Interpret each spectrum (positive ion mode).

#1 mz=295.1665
Mz=86.098; rel_int=999; id=C5H12N+
Mz=136.077; rel_int=398; id=C8H10NO+
Mz=165.056; rel_int=242; id=C9H9O3+
Mz=120.082; rel_int=159; id=C8H10N+
Mz=69.072; rel_int=104; id=C5H9+
Mz=123.046; rel_int=102
Mz=147.045; rel_int=89; id=C9H7O2+
Mz=182.082; rel_int=83; id=C9H12NO3+
Mz=119.050; rel_int=78; id=C8H7O+
Mz=177.055; rel_int=66
Call: [M+H]+ of C15H22N2O4; a weak lead is H-Leu-Tyr-OH, CC(C)CC(N)C(=O)NC(Cc1ccc(O)cc1)C(=O)O or something close to it. Likely class: Carboxylic acids and derivatives. RT = 1.2 min.
Possible structures for C15H22N2O4 [M+H]+ (probability): H-Leu-Tyr-OH, CC(C)CC(N)C(=O)NC(Cc1ccc(O)cc1)C(=O)O, p=0.55; Ile-Tyr, CCC(C)C(N)C(=O)NC(Cc1ccc(O)cc1)C(=O)O, p=0.09; other, p=0.36

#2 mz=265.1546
Mz=147.046; rel_int=999; id=C9H7O2+
Mz=204.103; rel_int=288; id=C12H14NO2+ (C2H7NO lost)
Mz=148.048; rel_int=123
Mz=119.050; rel_int=101; id=C8H7O+
Mz=177.056; rel_int=69; id=C10H9O3+ (C4H12N2 lost)
Mz=205.107; rel_int=58
Mz=145.030; rel_int=56; id=C9H5O2+
Mz=149.059; rel_int=22
Mz=86.098; rel_int=18
Mz=117.034; rel_int=16
Call: Tentatively Feruloylputrescine, COc1cc(C=CC(=O)NCCCCN)ccc1O (C14H20N2O3, [M+H]+). A better scan would help confirm this. RT = 1.3 min.
Possible structures for C14H20N2O3 [M+H]+ (probability): Feruloylputrescine, COc1cc(C=CC(=O)NCCCCN)ccc1O, p=0.53; COc1ccc(C=CC(=O)NCCCCN)cc1O, p=0.08; other, p=0.39

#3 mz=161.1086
Mz=144.082; rel_int=999; id=C10H10N+ (NH3 lost)
Mz=143.074; rel_int=406; id=C10H9N+•
Mz=117.070; rel_int=327; id=C9H9+ (CH4N2 lost)
Mz=115.056; rel_int=205; id=C9H7+ (CH6N2 lost)
Mz=155.062; rel_int=146
Mz=145.086; rel_int=104
Mz=116.060; rel_int=67
Mz=128.057; rel_int=63
Mz=127.054; rel_int=57
Mz=91.055; rel_int=52; id=C7H7+ (C3H6N2 lost)
Call: [M+H]+ of C10H12N2, probably Tryptamine, NCCc1c[nH]c2ccccc12. Likely class: Indoles and derivatives. RT = 1.3 min.
Possible structures for C10H12N2 [M+H]+ (probability): Tryptamine, NCCc1c[nH]c2ccccc12, p=0.83; other, p=0.17

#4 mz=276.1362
Mz=120.082; rel_int=999; id=C8H10N+
Mz=186.091; rel_int=193
Mz=84.046; rel_int=151
Mz=231.111; rel_int=118
Mz=121.084; rel_int=107
Mz=259.108; rel_int=84
Mz=170.070; rel_int=66
Mz=103.054; rel_int=57; id=C8H7+
Mz=168.082; rel_int=52; id=C12H10N+
Mz=151.977; rel_int=50
Call: Tentative composition C14H18N3O3+. This spectrum alone may not be enough to confirm it. RT = 1.3 min.
Possible structures for C14H17N3O3 [M+H]+ (probability): Alanyl-tryptophan, CC(N)C(=O)NC(Cc1c[nH]c2ccccc12)C(=O)O, p=0.36; CNCC(=O)NC(Cc1c[nH]c2ccccc12)C(=O)O, p=0.03; other, p=0.61

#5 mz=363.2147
Mz=200.129; rel_int=999; id=C10H18NO3+
Mz=186.114; rel_int=679; id=C9H16NO3+
Mz=309.181; rel_int=364
Mz=150.093; rel_int=306; id=C9H12NO+
Mz=167.073; rel_int=297
Mz=182.120; rel_int=221; id=C10H16NO2+
Mz=152.057; rel_int=215; id=C4H10NO5+
Mz=168.101; rel_int=198
Mz=164.107; rel_int=181
Mz=201.133; rel_int=177
Call: C16H31N2O7+; most likely C16H30N2O7 as [M+H]+. No structure assigned. RT = 1.4 min

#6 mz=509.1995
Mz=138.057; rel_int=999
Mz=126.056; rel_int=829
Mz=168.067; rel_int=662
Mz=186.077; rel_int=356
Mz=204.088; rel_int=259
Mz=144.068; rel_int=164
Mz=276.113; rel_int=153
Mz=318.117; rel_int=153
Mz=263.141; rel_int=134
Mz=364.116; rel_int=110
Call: Fragments with one fitting formula: 138.057 C7H8NO2+. No confident formula. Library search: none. RT = 1.4 min

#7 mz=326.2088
Mz=213.125; rel_int=999; id=C10H17N2O3+
Mz=70.066; rel_int=305; id=C4H8N+
Mz=116.072; rel_int=300; id=C5H10NO2+
Mz=183.150; rel_int=141; id=C10H19N2O+
Mz=214.128; rel_int=111
Mz=86.097; rel_int=101; id=C5H12N+
Mz=211.146; rel_int=61; id=C11H19N2O2+
Mz=98.061; rel_int=58; id=C5H8NO+
Mz=126.056; rel_int=22
Mz=117.075; rel_int=15
Call: [M+H]+ of C16H27N3O4; a weak lead is Ile-Pro-Pro, CCC(C)C(N)C(=O)N1CCCC1C(=O)N1CCCC1C(=O)O or something close to it. Likely class: Polypeptides. RT = 1.5 min.
Possible structures for C16H27N3O4 [M+H]+ (probability): Ile-Pro-Pro, CCC(C)C(N)C(=O)N1CCCC1C(=O)N1CCCC1C(=O)O, p=0.18; Leu-Pro-Pro, CC(C)CC(N)C(=O)N1CCCC1C(=O)N1CCCC1C(=O)O, p=0.18; other, p=0.64

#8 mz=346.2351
Mz=86.098; rel_int=999; id=C5H12N+
Mz=199.183; rel_int=284; id=C11H23N2O+
Mz=136.063; rel_int=239
Mz=167.071; rel_int=220
Mz=233.149; rel_int=88
Mz=181.090; rel_int=82
Mz=149.061; rel_int=63; id=C9H9O2+
Mz=144.083; rel_int=59; id=C10H10N+
Mz=215.144; rel_int=51
Mz=87.100; rel_int=51
Call: Tentative composition C16H32N3O5+. This spectrum alone may not be enough to confirm it. RT = 1.7 min

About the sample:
Organism: Zea mays
Acquired on: maXis
Preparation in this study: Foodomics extraction protocol for silage samples; LC-MS on a maXis QTOF instrument.
Study design: Corn silage samples were collected before and after ensiling (fermentation) for a foodomics metabolomics profile. The design supports comparing pre-fermentation and post-fermentation silage.
Material: corn silage
Treatment: after ensiling
Project: Corn silage samples 2017-2018
MassIVE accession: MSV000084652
